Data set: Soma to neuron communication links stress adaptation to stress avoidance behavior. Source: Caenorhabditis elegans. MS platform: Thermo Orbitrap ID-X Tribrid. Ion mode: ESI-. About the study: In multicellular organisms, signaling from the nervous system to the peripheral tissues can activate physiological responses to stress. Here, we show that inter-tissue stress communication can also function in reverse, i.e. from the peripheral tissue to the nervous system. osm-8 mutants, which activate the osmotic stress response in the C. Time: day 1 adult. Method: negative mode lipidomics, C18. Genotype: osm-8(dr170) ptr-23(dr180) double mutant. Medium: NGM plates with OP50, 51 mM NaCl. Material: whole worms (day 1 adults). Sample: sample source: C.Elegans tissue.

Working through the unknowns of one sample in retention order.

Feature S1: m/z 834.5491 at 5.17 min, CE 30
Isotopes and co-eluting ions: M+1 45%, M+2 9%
152.9968:11[C3H6O5P-] 216.8069:9 223.1341:20[C13H19O3-] 241.2169:77[C15H29O2-] 242.2168:10 284.7457:9 293.2127:100[C18H29O3-] 307.2293:16 466.2939:10[C22H45NO7P-] 646.8757:9 672.4264:16[C35H63NO9P- loss of C8H18O3]
Call: Best ion formula, uncertain: C43H81NO12P-. Likely class: Glycerophospholipids.

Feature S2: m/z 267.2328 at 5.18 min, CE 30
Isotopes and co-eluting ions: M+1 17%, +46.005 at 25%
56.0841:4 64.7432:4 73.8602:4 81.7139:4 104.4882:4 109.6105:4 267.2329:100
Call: Composition C17H31O2-; not identified further. A better scan would help confirm this.

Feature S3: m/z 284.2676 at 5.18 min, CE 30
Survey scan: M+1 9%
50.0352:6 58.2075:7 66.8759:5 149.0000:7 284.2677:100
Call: Best ion formula, uncertain: C18H35O2-. What was isolated is the M+1 isotope of that ion.

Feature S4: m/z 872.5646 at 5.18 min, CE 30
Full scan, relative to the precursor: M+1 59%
125.0015:4[C2H6O4P-] 161.1507:4 168.0435:9[C4H11NO4P-] 195.1405:5 223.1349:14 224.0695:8[C7H15NO5P-] 279.2329:100[C18H31O2-] 279.2728:4 280.2360:4 281.2488:12[C18H33O2-] 291.1962:5[C18H27O3-] 293.2122:63[C18H29O3-] 294.2107:4 307.2289:6 340.3151:3 504.3142:5 710.4451:7 798.5307:7[C43H77NO10P- loss of C3H6O2]
Call: Best ion formula, uncertain: C46H83NO12P-.

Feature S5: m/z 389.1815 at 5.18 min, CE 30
59.0138:100[C2H3O2-] 87.0088:10[C3H3O3-] 110.8979:5 113.8794:6 116.8848:5 121.8443:5 307.2642:24
Call: Composition C18H29O9-; not identified further. A better scan would help confirm this. The spectrum may be mixed.

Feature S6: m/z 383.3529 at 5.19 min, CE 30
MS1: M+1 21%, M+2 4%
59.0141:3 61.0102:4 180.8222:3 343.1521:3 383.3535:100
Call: Best ion formula, uncertain: C24H47O3-. A better scan would help confirm this.

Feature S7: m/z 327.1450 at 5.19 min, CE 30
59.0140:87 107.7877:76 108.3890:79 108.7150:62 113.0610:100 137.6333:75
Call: Best ion formula, uncertain: C16H23O7-. A better scan would help confirm this. The spectrum may be mixed.

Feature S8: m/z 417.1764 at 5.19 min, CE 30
59.0138:100[C2H3O2-] 87.0088:4 150.1206:2 291.0908:3
Call: Composition C19H29O10-; not identified further. A better scan would help confirm this. The spectrum may be mixed.
